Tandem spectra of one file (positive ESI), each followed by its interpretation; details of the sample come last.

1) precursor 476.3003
- 476.3006 999 "C27H42NO6+ (precursor)"
- 458.2899 202 "C27H40NO5+ loss of H2O"
- 136.0616 13
- 440.2808 13 "C27H38NO4+ loss of 2 H2O"
- 435.2126 10
- 95.0857 8
- 279.0383 6
- 426.2055 6
- 320.3495 6
- 304.2637 6
- 200.0447 5
Result: Ion formula probably C27H42NO6+. (p = 0.81). Observed at 6.1 min.

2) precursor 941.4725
- 469.3310 999 "C30H45O4+"
- 451.3202 855 "C30H43O3+"
- 141.0181 311 "C6H5O4+"
- 85.0289 285 "C4H5O2+"
- 439.3201 219 "C29H43O3+"
- 129.0547 207 "C6H9O3+"
- 411.2891 170 "C27H39O3+"
- 111.0443 163 "C6H7O2+"
- 433.3098 159 "C30H41O2+"
- 115.0391 132 "C5H7O3+"
- 275.1637 128 "C17H23O3+"
- 97.0288 114 "C5H5O2+"
- 147.0651 114 "C6H11O4+"
- 159.0287 109 "C6H7O5+"
- 225.0754 97 "C11H13O5+"
- 215.1792 97 "C16H23+"
- 627.3522 97 "C36H51O9+"
- 305.0859 94 "C12H17O9+"
- 203.1795 93 "C15H23+"
- 149.1324 92 "C11H17+"
- 189.1636 91 "C14H21+"
- 83.0497 87 "C5H7O+"
- 201.1636 84 "C15H21+"
- 177.1635 83 "C13H21+"
- 207.1738 80 "C14H23O+"
- 71.0498 72 "C4H7O+"
- 289.1797 67 "C18H25O3+"
- 109.1013 66 "C8H13+"
Result: Tentatively Melilotussaponin O2, CC1OC(OC2C(OC3C(OC4CCC5(C)C(CCC6(C)C5CC=C5C7CC(C)(C(=O)O)CC(=O)C7(C)CCC56C)C4(C)CO)OC(C(=O)O)C(O)C3O)OCC(O)C2O)C(O)C(O)C1O or a related isomer (C47H72O19, [M+H]+). (p = 0.51). Observed at 6.2 min.
Ranked candidates for C47H72O19 [M+H]+: Melilotussaponin O2, CC1OC(OC2C(OC3C(OC4CCC5(C)C(CCC6(C)C5CC=C5C7CC(C)(C(=O)O)CC(=O)C7(C)CCC56C)C4(C)CO)OC(C(=O)O)C(O)C3O)OCC(O)C2O)C(O)C(O)C1O (0.24) | something else (0.76)

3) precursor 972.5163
- 453.3363 999 "C30H45O3+"
- 85.0289 779 "C4H5O2+"
- 129.0546 589 "C6H9O3+"
- 147.0650 368 "C6H11O4+"
- 141.0180 267 "C6H5O4+"
- 191.1788 251 "C14H23+"
- 111.0440 226 "C6H7O2+"
- 71.0498 199 "C4H7O+"
- 145.0496 165 "C6H9O4+"
- 83.0496 151 "C5H7O+"
- 127.0389 146 "C6H7O3+"
- 309.1172 119 "C12H21O9+"
- 159.0293 118 "C6H7O5+"
- 287.0766 115 "C12H15O8+"
- 321.0796 103
- 305.0852 95
- 273.0978 94 "C12H17O7+"
- 163.0601 91 "C6H11O5+"
- 217.1959 71 "C16H25+"
- 435.3262 66 "C30H43O2+"
- 269.0652 65 "C12H13O7+"
- 255.0866 63 "C12H15O6+"
- 203.1790 62 "C15H23+"
- 164.0927 59 "C6H14NO4+"
- 470.3351 58 "C22H48NO9+"
- 177.1646 56 "C13H21+"
- 205.1945 55 "C15H25+"
- 469.3337 55
Result: Tentatively CC1OC(OC2C(OC3C(OC4CCC5(C)C(CCC6(C)C5CC=C5C7CC(C)(C(=O)O)CC(=O)C7(C)CCC56C)C4(C)C)OC(C(=O)O)C(O)C3O)OC(CO)C(O)C2O)C(O)C(O)C1O or a related isomer (C48H74O19, [M+NH4]+). This ion alone may not settle the call. (p = 0.51). Observed at 6.3 min.

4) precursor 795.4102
- 451.3195 999 "C30H43O3+"
- 469.3309 817 "C30H45O4+"
- 141.0183 516 "C6H5O4+"
- 439.3159 286
- 275.1628 247
- 411.2885 229 "C27H39O3+"
- 433.3096 220 "C30H41O2+"
- 149.1327 186 "C11H17+"
- 177.1637 168 "C13H21+"
- 159.0290 150 "C6H7O5+"
- 455.3500 143 "C30H47O3+"
- 203.1798 130 "C15H23+"
- 159.1165 122 "C12H15+"
- 189.1636 119 "C14H21+"
- 207.1740 113 "C14H23O+"
- 109.1015 106 "C8H13+"
- 95.0861 105 "C7H11+"
- 85.0292 104 "C4H5O2+"
- 437.3429 104 "C30H45O2+"
- 201.1637 102 "C15H21+"
- 215.1791 102 "C16H23+"
- 219.1746 97 "C15H23O+"
- 97.0289 96 "C5H5O2+"
- 147.1173 84 "C11H15+"
- 111.0810 83 "C7H11O+"
- 135.1174 81 "C10H15+"
- 173.1324 80 "C13H17+"
- 245.1536 80 "C16H21O2+"
Result: Ion C41H63O15+, likely [M+H]+ of C41H62O15; structure open. (p = 0.76). Observed at 6.3 min.
Ranked candidates for C41H62O15 [M+H]+: Cloversaponin V, CC1(C(=O)O)CC(=O)C2(C)CCC3(C)C(=CCC4C5(C)CCC(OC6OC(C(=O)O)C(O)C(O)C6OC6OCC(O)C(O)C6O)C(C)(CO)C5CCC43C)C2C1 (0.18) | something else (0.82)

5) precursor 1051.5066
- 1051.5074 999 "C51H80NaO21+ (precursor)"
- 1007.5130 255
- 507.1317 234 "C18H28NaO15+"
- 445.1302 79
- 331.0987 64 "C12H20NaO9+"
- 427.1226 30
- 489.1238 27
- 299.0726 22 "C11H16NaO8+"
- 415.1218 14
- 606.8922 12
- 393.7883 11
- 282.7455 11
- 507.8811 11
Result: Composition C51H80NaO21+; not identified further. Likely class: Prenol lipids. (p = 0.96). Observed at 6.4 min.

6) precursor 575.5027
- 575.5034 999 "C37H67O4+ (precursor)"
- 481.0865 728
- 543.2451 646
- 95.0859 575 "C7H11+"
- 534.2410 435
- 81.0704 395 "C6H9+"
- 543.7475 304
- 109.1014 304 "C8H13+"
- 534.7428 271
- 57.0707 234 "C4H9+"
- 71.0862 226 "C5H11+"
- 67.0549 224 "C5H7+"
- 554.7535 208
- 83.0860 203 "C6H11+"
- 123.1169 191 "C9H15+"
- 85.1017 133 "C6H13+"
- 482.0891 125
- 69.0705 117 "C5H9+"
- 107.0858 117 "C8H11+"
- 93.0703 116 "C7H9+"
- 425.0942 113
- 135.1167 111 "C10H15+"
- 263.2368 110 "C18H31O+"
- 175.1485 109 "C13H19+"
- 97.1015 107 "C7H13+"
- 119.0858 103 "C9H11+"
- 133.1014 102 "C10H13+"
- 161.1321 101 "C12H17+"
Result: Ion formula probably C37H67O4+. A better scan would help confirm this. (p = 0.80). Observed at 6.4 min.

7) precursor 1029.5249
- 423.3617 999 "C30H47O+"
- 405.3512 264 "C30H45+"
- 85.0289 184 "C4H5O2+"
- 141.0182 140 "C6H5O4+"
- 203.1792 126 "C15H23+"
- 217.1947 120 "C16H25+"
- 129.0547 111 "C6H9O3+"
- 581.3831 102 "C36H53O6+"
- 201.1635 100 "C15H21+"
- 365.3197 81 "C27H41+"
- 177.1635 81 "C13H21+"
- 189.1638 72 "C14H21+"
- 147.0650 56 "C6H11O4+"
- 243.2099 54 "C18H27+"
- 599.3944 53 "C36H55O7+"
- 95.0860 51 "C7H11+"
- 163.0601 51 "C6H11O5+"
- 109.1014 50 "C8H13+"
- 205.1588 50 "C14H21O+"
- 159.0287 49 "C6H7O5+"
- 229.1950 47 "C17H25+"
- 191.1796 45 "C14H23+"
- 149.1320 45 "C11H17+"
- 509.3617 42 "C33H49O4+"
- 163.1481 41 "C12H19+"
- 161.1324 40
- 215.1790 40
- 257.2256 39
Result: Likely Pisumsaponin I, CC1OC(OC2C(OC3C(OC4CCC5(C)C(CCC6(C)C5CC=C5C7CC(C)(C)CC(OC(=O)CC(=O)O)C7(C)CCC56C)C4(C)CO)OC(C(=O)O)C(O)C3O)OC(CO)C(O)C2O)C(O)C(O)C1O or a close isomer (C51H80O21, [M+H]+). Likely class: Prenol lipids. (p = 0.84). Observed at 6.4 min.
Ranked candidates for C51H80O21 [M+H]+: Pisumsaponin I, CC1OC(OC2C(OC3C(OC4CCC5(C)C(CCC6(C)C5CC=C5C7CC(C)(C)CC(OC(=O)CC(=O)O)C7(C)CCC56C)C4(C)CO)OC(C(=O)O)C(O)C3O)OC(CO)C(O)C2O)C(O)C(O)C1O (0.08) | 3-(4'O-Malonyl)Rha(1-2)Gal(1-2)GluA-Soyasaponenol B( NMR), CC1OC(OC2C(OC3C(OC4CCC5(C)C(CCC6(C)C5CC=C5C7CC(C)(C)CC(O)C7(C)CCC56C)C4(C)CO)OC(C(=O)O)C(O)C3O)OC(CO)C(O)C2O)C(O)C(O)C1OC(=O)CC(=O)O (0.06) | something else (0.86)

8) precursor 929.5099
- 439.3567 999 "C30H47O2+"
- 421.3455 205 "C30H45O+"
- 457.3659 187 "C30H49O3+"
- 85.0289 117 "C4H5O2+"
- 141.0181 91 "C6H5O4+"
- 129.0547 84 "C6H9O3+"
- 475.3749 75
- 746.0579 72
- 203.1796 66 "C15H23+"
- 189.1633 62 "C14H21+"
- 670.4655 58
- 82.8955 57
- 97.0289 55 "C5H5O2+"
- 109.1013 53 "C8H13+"
- 766.7507 50
- 201.1638 49 "C15H21+"
- 318.9077 48
- 265.0089 47
- 83.0499 46 "C5H7O+"
- 161.1315 44
- 115.0388 43 "C5H7O3+"
- 95.0859 42 "C7H11+"
- 167.9205 42
- 175.1489 40 "C13H19+"
- 177.1653 40
- 109.9460 39
Result: Ion C47H77O18+, likely [M+H]+ of C47H76O18; structure open. (p = 0.84). Observed at 6.4 min.
Ranked candidates for C47H76O18 [M+H]+: CC1OC(OC2C(OC3C(OC4CCC5(C)C(CCC6(C)C5CC=C5C7CC(C)(CO)CC(O)C7(C)CCC56C)C4(C)CO)OC(C(=O)O)C(O)C3O)OCC(O)C2O)C(O)C(O)C1O (0.28) | CC1OC(OC2C(OC3C(OC4CCC5(C)C(CCC6(C)C5CC=C5C7CC(C)(C)C(O)C(O)C7(C)CCC56C)C4(C)CO)OC(C(=O)O)C(O)C3O)OCC(O)C2O)C(O)C(O)C1O (0.05) | something else (0.67)

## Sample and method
Organism or sample type: Robinia viscosa
Mass spectrometer: Orbitrap Fusion
Run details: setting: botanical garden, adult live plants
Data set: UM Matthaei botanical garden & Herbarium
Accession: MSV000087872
